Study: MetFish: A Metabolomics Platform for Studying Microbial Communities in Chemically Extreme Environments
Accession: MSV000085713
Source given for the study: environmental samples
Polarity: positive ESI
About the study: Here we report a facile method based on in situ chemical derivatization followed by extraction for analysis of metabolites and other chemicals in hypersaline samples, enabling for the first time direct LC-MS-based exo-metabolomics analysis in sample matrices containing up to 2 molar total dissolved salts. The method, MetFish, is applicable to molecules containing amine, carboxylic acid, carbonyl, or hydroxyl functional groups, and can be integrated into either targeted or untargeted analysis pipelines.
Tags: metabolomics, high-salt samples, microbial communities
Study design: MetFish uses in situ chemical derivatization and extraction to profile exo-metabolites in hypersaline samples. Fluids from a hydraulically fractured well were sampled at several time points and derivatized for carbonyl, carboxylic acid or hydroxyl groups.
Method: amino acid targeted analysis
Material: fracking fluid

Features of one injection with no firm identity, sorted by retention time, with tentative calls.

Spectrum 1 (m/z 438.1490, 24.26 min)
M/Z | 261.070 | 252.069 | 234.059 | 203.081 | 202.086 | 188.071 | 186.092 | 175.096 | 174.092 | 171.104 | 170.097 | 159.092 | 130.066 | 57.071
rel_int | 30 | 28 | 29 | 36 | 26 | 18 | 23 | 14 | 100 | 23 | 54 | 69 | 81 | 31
label | C13H13N2O2S+ | - | C12H12NO2S+ | - | C12H12NO2+ | C11H10NO2+ | C12H12NO+ | - | - | - | - | C10H11N2+ | C9H8N+ | C4H9+
Interpretation: Tentatively CN(C)c1cccc2c(S(=O)(=O)NC(Cc3c[nH]c4ccccc34)C(=O)O)cccc12 (C23H23N3O4S, [M+H]+). Likely class: Naphthalenes.
Possible structures for C23H23N3O4S [M+H]+ (probability): 0.58 CN(C)c1cccc2c(S(=O)(=O)NC(Cc3c[nH]c4ccccc34)C(=O)O)cccc12 | 0.42 none of these

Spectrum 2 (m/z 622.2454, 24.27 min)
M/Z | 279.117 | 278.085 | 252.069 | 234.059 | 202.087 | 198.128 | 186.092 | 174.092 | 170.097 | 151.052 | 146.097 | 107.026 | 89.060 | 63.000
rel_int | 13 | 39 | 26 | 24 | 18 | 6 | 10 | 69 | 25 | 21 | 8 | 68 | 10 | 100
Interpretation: Low-mass fragments fit 146.097 C10H12N+, 89.060 C4H9O2+.

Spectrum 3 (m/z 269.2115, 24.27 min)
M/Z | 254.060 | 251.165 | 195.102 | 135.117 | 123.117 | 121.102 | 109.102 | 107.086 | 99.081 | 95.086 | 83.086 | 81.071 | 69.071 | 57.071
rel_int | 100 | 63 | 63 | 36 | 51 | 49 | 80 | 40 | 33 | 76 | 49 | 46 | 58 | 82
label | - | - | - | C10H15+ | C9H15+ | C9H13+ | C8H13+ | C8H11+ | C6H11O+ | C7H11+ | C6H11+ | C6H9+ | C5H9+ | C4H9+
Interpretation: C16H29O3+; most likely C16H28O3 as [M+H]+. No structure assigned.

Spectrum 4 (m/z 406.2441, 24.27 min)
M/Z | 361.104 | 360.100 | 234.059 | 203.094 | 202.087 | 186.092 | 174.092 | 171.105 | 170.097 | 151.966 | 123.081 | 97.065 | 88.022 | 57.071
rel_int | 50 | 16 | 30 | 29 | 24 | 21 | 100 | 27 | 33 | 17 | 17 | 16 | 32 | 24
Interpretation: Low-mass fragments fit 123.081 C8H11O+, 97.065 C6H9O+, 57.071 C4H9+.

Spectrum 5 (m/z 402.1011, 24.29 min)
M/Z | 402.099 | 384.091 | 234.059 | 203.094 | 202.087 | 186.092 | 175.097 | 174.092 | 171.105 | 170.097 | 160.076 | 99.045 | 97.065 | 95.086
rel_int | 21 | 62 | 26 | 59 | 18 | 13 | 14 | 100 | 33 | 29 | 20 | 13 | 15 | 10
label | C20H20NO6S+ (precursor) | C20H18NO5S+ (H2O lost) | C12H12NO2S+ | C12H13NO2+• | C12H12NO2+ | C12H12NO+ | - | - | - | - | C10H10NO+ | C5H7O2+ | C6H9O+ | C7H11+
Interpretation: Ion formula probably C20H20NO6S+.

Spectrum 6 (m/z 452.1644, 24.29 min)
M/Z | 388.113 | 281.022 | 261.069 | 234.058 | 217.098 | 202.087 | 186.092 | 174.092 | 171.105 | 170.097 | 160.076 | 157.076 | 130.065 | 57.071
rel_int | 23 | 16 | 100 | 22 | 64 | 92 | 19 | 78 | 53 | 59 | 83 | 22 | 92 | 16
label | C22H18N3O2S+ (C2H8O2 lost) | - | C13H13N2O2S+ | - | C12H13N2O2+ | C12H12NO2+ | C12H12NO+ | - | - | - | C10H10NO+ | C10H9N2+ | C9H8N+ | C4H9+
Interpretation: C24H26N3O4S+; most likely C24H25N3O4S as [M+H]+. No structure assigned.
Possible structures for C24H25N3O4S [M+H]+ (probability): 0.13 COC(=O)C(Cc1c[nH]c2ccccc12)NS(=O)(=O)c1cccc2c(N(C)C)cccc12 | 0.11 COC(=O)C(Cc1c[nH]c2ccccc12)NS(=O)(=O)c1cccc2cccc(N(C)C)c12 | 0.76 none of these

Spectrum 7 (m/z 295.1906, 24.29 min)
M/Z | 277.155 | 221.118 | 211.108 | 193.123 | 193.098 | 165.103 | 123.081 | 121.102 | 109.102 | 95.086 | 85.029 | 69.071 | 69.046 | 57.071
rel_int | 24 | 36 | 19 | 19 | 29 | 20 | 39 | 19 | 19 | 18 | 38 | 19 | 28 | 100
label | - | C13H17O3+ (C4H10O lost) | - | C12H17O2+ | - | - | C8H11O+ | C9H13+ | C8H13+ | C7H11+ | C4H5O2+ | C5H9+ | - | C4H9+
Interpretation: C17H27O4+; most likely C17H26O4 as [M+H]+. No structure assigned.

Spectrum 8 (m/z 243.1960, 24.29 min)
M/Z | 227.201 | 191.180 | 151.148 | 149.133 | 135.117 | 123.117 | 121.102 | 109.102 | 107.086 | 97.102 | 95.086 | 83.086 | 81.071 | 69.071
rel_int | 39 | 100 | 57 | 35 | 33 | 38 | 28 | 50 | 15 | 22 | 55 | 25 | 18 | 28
label | - | - | C11H19+ (C3H8O3 lost) | C11H17+ (C3H10O3 lost) | - | C9H15+ | C9H13+ | C8H13+ | C8H11+ | C7H13+ | C7H11+ | C6H11+ | C6H9+ | C5H9+
Interpretation: The ion is C14H27O3+.

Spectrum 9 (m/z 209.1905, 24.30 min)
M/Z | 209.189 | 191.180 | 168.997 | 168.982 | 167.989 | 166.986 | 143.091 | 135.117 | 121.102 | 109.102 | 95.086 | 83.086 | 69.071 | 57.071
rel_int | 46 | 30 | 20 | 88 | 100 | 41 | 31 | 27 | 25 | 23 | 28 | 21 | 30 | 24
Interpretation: The ion is C14H25O+.

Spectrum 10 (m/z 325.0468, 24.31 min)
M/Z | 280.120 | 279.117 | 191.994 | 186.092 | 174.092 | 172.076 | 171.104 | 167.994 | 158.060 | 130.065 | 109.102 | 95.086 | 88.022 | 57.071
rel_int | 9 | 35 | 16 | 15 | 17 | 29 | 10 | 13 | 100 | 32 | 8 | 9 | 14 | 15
label | - | - | C9H6NS2+ | - | - | C11H10NO+ | - | C7H6NS2+ | C10H8NO+ | C9H8N+ | - | - | C3H6NS+ | -
Interpretation: Ion formula probably C17H13N2OS2+.

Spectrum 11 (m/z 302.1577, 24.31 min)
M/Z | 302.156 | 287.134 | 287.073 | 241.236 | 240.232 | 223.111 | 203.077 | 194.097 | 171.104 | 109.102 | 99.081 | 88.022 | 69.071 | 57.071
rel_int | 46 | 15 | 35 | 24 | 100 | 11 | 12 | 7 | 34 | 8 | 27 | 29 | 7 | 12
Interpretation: Low-mass fragments fit 109.102 C8H13+, 99.081 C6H11O+, 69.071 C5H9+, 57.071 C4H9+.

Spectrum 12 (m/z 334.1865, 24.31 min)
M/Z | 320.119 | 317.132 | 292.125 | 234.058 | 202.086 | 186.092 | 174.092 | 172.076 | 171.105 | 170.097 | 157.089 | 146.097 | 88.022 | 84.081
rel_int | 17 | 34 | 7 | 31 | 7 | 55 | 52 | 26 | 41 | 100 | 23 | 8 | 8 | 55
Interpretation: Ranked ion formulas (unconfirmed): C15H28NO7+ 0.45. Low-mass fragments fit 84.081 C5H10N+. Commonly read as 84.081 (lysine or pipecolate immonium), though other structures fit.

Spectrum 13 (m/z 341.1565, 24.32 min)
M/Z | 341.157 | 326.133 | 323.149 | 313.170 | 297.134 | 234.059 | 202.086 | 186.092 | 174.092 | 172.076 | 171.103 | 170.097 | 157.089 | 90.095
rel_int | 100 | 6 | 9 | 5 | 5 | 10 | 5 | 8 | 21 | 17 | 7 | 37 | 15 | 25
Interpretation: Not annotated.

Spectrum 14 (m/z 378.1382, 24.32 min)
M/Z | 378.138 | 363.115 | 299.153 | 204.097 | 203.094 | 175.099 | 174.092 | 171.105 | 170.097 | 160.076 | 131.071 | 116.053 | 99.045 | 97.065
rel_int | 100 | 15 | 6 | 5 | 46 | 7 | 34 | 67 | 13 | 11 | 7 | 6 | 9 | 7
label | C19H24NO5S+ (precursor) | C18H21NO5S+• | - | - | C12H13NO2+• | - | - | - | - | C10H10NO+ | C6H11O3+ | C5H10NS+ | C5H7O2+ | C6H9O+
Interpretation: Ion formula probably C19H24NO5S+.

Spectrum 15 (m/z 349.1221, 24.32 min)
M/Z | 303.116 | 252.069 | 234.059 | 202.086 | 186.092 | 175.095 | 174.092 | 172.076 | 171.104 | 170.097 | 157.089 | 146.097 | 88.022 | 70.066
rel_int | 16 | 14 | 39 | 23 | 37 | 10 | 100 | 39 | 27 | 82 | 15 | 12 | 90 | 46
label | - | C12H14NO3S+ (C5H7NO lost) | C12H12NO2S+ | C12H12NO2+ | C12H12NO+ | - | - | C11H10NO+ | - | - | C11H11N+• | C10H12N+ | C3H6NS+ | C4H8N+
Interpretation: [M+H]+ of C17H20N2O4S; a weak lead is CN(C)c1cccc2c(S(=O)(=O)N3CCCC3C(=O)O)cccc12 or something close to it. Likely class: Naphthalenes.
Possible structures for C17H20N2O4S [M+H]+ (probability): 0.35 CN(C)c1cccc2c(S(=O)(=O)N3CCCC3C(=O)O)cccc12 | 0.65 none of these
